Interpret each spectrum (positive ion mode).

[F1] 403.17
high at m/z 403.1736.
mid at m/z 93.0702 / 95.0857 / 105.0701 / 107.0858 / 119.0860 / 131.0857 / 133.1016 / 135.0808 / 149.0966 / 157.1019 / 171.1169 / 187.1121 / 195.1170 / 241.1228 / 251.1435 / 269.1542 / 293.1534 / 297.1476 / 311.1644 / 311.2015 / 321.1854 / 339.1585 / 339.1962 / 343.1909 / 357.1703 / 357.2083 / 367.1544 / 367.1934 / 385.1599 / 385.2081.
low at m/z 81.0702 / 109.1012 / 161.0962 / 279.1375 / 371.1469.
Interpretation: Likely calcium adduct ion: CaC17H33NO5S+. Elutes at 7.0 min.

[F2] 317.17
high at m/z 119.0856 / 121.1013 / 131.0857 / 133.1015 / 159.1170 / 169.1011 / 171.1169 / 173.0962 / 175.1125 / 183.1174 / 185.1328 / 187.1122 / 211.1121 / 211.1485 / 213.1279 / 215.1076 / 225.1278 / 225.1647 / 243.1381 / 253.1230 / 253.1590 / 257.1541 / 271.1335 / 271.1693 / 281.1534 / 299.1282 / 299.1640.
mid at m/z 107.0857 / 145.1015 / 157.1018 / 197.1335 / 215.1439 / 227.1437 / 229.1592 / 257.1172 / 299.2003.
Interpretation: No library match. No confident formula. Fragments with one fitting formula: 171.1169 C13H15+, 169.1011 C13H13+, 159.1170 C12H15+, 133.1015 C10H13+, 131.0857 C10H11+, 121.1013 C9H13+, 119.0856 C9H11+, 107.0857 C8H11+. Elutes at 7.0 min.

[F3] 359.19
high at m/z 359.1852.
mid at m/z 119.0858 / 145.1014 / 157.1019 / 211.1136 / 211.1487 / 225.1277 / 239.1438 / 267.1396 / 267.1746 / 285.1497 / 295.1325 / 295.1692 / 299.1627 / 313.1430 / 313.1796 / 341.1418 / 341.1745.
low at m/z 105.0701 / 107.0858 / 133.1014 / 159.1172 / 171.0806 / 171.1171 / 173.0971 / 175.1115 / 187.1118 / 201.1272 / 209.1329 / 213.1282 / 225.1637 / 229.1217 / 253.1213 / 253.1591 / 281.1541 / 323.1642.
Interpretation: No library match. No confident formula. Fragments with one fitting formula: 171.1171 C13H15+, 159.1172 C12H15+, 133.1014 C10H13+, 119.0858 C9H11+, 107.0858 C8H11+, 105.0701 C8H9+. Elutes at 7.1 min.

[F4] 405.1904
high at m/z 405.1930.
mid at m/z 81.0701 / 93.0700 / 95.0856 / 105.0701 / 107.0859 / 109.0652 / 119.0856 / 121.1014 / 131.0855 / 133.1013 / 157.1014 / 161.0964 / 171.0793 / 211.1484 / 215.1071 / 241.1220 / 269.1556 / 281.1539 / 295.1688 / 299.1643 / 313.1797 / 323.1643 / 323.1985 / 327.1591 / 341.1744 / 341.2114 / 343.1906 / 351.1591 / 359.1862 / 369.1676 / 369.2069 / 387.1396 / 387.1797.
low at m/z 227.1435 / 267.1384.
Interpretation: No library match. No confident formula. Fragments with one fitting formula: 133.1013 C10H13+, 131.0855 C10H11+, 121.1014 C9H13+, 119.0856 C9H11+, 109.0652 C7H9O+, 107.0859 C8H11+, 105.0701 C8H9+, 95.0856 C7H11+, 93.0700 C7H9+, 81.0701 C6H9+. Elutes at 7.1 min.

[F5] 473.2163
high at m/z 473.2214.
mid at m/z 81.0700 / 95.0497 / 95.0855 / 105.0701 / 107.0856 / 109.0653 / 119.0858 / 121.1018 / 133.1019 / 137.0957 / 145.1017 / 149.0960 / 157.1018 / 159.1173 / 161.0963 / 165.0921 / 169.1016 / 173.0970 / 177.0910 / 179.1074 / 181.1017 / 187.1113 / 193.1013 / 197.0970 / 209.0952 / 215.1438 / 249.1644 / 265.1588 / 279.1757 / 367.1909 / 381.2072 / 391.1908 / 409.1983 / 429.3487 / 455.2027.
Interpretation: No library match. No confident formula. Fragments with one fitting formula: 169.1016 C13H13+, 159.1173 C12H15+, 149.0960 C10H13O+, 133.1019 C10H13+, 121.1018 C9H13+, 119.0858 C9H11+, 109.0653 C7H9O+, 107.0856 C8H11+, 105.0701 C8H9+, 95.0855 C7H11+, 95.0497 C6H7O+, 81.0700 C6H9+. Elutes at 7.1 min.

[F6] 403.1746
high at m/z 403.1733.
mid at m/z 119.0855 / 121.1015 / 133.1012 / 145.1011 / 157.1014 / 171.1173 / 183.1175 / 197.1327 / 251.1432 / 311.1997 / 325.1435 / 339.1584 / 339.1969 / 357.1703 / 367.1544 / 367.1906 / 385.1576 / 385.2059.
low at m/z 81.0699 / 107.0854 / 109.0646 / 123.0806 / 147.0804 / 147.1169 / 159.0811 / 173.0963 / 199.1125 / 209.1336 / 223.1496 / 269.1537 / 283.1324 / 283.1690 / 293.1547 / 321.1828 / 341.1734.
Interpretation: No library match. No confident formula. Fragments with one fitting formula: 171.1173 C13H15+, 147.1169 C11H15+, 133.1012 C10H13+, 123.0806 C8H11O+, 121.1015 C9H13+, 119.0855 C9H11+, 109.0646 C7H9O+, 107.0854 C8H11+, 81.0699 C6H9+. Elutes at 7.1 min.

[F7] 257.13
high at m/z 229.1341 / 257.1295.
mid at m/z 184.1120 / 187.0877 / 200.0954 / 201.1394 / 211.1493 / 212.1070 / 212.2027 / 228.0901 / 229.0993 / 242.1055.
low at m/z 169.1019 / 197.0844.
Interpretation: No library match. No confident formula. Fragments with one fitting formula: 169.1019 C13H13+. Elutes at 7.2 min.

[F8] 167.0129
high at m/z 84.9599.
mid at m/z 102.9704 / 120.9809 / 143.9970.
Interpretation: Reads as inorganic or metal-containing ion. Elutes at 7.2 min.

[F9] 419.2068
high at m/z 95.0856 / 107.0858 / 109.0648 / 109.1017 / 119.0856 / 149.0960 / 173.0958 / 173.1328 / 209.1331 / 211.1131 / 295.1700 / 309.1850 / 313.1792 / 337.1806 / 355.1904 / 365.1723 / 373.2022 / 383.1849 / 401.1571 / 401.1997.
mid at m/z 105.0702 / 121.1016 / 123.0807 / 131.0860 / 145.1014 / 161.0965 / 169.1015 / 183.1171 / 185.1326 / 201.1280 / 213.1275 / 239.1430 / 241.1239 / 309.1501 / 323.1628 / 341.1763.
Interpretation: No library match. No confident formula. Fragments with one fitting formula: 173.1328 C13H17+, 169.1015 C13H13+, 149.0960 C10H13O+, 131.0860 C10H11+, 123.0807 C8H11O+, 121.1016 C9H13+, 119.0856 C9H11+, 109.1017 C8H13+, 109.0648 C7H9O+, 107.0858 C8H11+, 105.0702 C8H9+, 95.0856 C7H11+. Elutes at 7.2 min.

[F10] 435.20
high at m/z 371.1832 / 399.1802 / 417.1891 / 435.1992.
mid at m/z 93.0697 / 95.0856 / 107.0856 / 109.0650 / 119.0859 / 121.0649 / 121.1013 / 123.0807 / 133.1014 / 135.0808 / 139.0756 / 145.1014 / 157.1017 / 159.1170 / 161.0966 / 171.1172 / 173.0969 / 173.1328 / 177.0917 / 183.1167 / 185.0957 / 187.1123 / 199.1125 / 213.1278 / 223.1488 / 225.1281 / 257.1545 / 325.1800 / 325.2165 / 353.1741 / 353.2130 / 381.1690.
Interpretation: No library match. No confident formula. Fragments with one fitting formula: 173.1328 C13H17+, 171.1172 C13H15+, 159.1170 C12H15+, 139.0756 C8H11O2+, 135.0808 C9H11O+, 133.1014 C10H13+, 123.0807 C8H11O+, 121.1013 C9H13+, 121.0649 C8H9O+, 119.0859 C9H11+, 109.0650 C7H9O+, 107.0856 C8H11+, 95.0856 C7H11+, 93.0697 C7H9+. Elutes at 7.2 min.

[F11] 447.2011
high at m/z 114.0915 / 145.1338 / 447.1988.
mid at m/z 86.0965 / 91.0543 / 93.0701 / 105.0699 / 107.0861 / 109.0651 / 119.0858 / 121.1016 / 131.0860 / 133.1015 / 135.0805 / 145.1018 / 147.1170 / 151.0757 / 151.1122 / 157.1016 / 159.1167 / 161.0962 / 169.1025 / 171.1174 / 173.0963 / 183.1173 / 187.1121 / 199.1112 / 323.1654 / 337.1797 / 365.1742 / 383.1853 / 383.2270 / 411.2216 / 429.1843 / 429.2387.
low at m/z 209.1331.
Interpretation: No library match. No confident formula. Fragments with one fitting formula: 171.1174 C13H15+, 159.1167 C12H15+, 151.1122 C10H15O+, 151.0757 C9H11O2+, 147.1170 C11H15+, 145.1338 C7H17N2O+, 135.0805 C9H11O+, 133.1015 C10H13+, 131.0860 C10H11+, 121.1016 C9H13+, 119.0858 C9H11+, 114.0915 C6H12NO+, 109.0651 C7H9O+, 107.0861 C8H11+, 105.0699 C8H9+, 93.0701 C7H9+, 91.0543 C7H7+, 86.0965 C5H12N+. Elutes at 7.2 min.

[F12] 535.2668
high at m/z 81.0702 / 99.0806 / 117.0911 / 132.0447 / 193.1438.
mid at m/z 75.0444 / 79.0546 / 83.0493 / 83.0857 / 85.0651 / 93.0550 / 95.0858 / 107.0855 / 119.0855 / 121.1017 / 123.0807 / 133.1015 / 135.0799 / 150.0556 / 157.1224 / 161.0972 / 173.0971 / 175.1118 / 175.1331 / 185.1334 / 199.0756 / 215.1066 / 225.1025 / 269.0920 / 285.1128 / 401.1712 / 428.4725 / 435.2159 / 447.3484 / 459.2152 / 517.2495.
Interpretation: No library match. No confident formula. Fragments with one fitting formula: 157.1224 C9H17O2+, 133.1015 C10H13+, 123.0807 C8H11O+, 121.1017 C9H13+, 119.0855 C9H11+, 117.0911 C6H13O2+, 107.0855 C8H11+, 99.0806 C6H11O+, 95.0858 C7H11+, 93.0550 C3H9O3+, 85.0651 C5H9O+, 83.0857 C6H11+, 83.0493 C5H7O+, 81.0702 C6H9+, 79.0546 C6H7+, 75.0444 C3H7O2+. Elutes at 7.3 min.

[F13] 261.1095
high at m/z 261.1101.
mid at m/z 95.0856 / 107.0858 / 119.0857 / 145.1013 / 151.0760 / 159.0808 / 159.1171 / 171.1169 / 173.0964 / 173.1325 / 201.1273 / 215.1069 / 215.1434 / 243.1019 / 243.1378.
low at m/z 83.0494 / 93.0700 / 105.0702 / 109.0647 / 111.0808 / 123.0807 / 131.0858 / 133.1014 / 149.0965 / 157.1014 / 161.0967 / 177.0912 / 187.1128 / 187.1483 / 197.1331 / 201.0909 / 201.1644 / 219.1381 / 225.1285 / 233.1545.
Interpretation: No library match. No confident formula. Fragments with one fitting formula: 159.1171 C12H15+, 151.0760 C9H11O2+, 149.0965 C10H13O+, 133.1014 C10H13+, 131.0858 C10H11+, 123.0807 C8H11O+, 119.0857 C9H11+, 111.0808 C7H11O+, 109.0647 C7H9O+, 107.0858 C8H11+, 105.0702 C8H9+, 95.0856 C7H11+, 93.0700 C7H9+, 83.0494 C5H7O+. Elutes at 7.3 min.

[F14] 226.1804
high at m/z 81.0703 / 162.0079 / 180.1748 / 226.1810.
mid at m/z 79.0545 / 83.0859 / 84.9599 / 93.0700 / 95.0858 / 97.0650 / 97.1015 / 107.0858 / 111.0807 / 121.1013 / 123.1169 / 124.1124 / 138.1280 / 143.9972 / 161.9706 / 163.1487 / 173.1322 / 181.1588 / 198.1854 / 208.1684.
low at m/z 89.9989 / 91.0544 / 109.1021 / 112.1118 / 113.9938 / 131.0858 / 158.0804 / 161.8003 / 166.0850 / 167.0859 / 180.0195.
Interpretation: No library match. No confident formula. Fragments with one fitting formula: 163.1487 C12H19+, 138.1280 C9H16N+, 124.1124 C8H14N+, 123.1169 C9H15+, 121.1013 C9H13+, 112.1118 C7H14N+, 111.0807 C7H11O+, 107.0858 C8H11+, 97.1015 C7H13+, 97.0650 C6H9O+, 95.0858 C7H11+, 93.0700 C7H9+, 83.0859 C6H11+, 81.0703 C6H9+, 79.0545 C6H7+. Elutes at 7.3 min.

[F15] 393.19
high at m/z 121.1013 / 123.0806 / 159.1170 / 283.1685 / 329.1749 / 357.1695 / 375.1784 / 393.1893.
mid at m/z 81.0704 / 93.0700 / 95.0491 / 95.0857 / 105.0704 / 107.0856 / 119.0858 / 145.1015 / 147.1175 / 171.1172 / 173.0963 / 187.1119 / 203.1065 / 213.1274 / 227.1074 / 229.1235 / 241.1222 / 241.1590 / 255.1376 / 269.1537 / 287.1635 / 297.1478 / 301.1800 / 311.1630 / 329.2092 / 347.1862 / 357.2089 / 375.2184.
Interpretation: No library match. No confident formula. Fragments with one fitting formula: 171.1172 C13H15+, 159.1170 C12H15+, 147.1175 C11H15+, 123.0806 C8H11O+, 121.1013 C9H13+, 119.0858 C9H11+, 107.0856 C8H11+, 105.0704 C8H9+, 95.0857 C7H11+, 95.0491 C6H7O+, 93.0700 C7H9+, 81.0704 C6H9+. Elutes at 7.4 min.

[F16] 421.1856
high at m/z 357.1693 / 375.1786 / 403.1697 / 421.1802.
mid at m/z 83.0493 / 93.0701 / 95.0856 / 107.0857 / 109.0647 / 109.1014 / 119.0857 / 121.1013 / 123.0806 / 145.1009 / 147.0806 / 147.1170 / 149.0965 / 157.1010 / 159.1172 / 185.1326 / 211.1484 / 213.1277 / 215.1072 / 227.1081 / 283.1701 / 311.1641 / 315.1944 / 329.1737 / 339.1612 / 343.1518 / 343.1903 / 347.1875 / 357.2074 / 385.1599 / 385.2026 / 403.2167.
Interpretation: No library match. No confident formula. Fragments with one fitting formula: 159.1172 C12H15+, 149.0965 C10H13O+, 147.1170 C11H15+, 123.0806 C8H11O+, 121.1013 C9H13+, 119.0857 C9H11+, 109.1014 C8H13+, 109.0647 C7H9O+, 107.0857 C8H11+, 95.0856 C7H11+, 93.0701 C7H9+, 83.0493 C5H7O+. Elutes at 7.4 min.

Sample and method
Source given for the study: environmental samples
Acquired on: Q Exactive
Material: seawater dissolved organic matter
Extract: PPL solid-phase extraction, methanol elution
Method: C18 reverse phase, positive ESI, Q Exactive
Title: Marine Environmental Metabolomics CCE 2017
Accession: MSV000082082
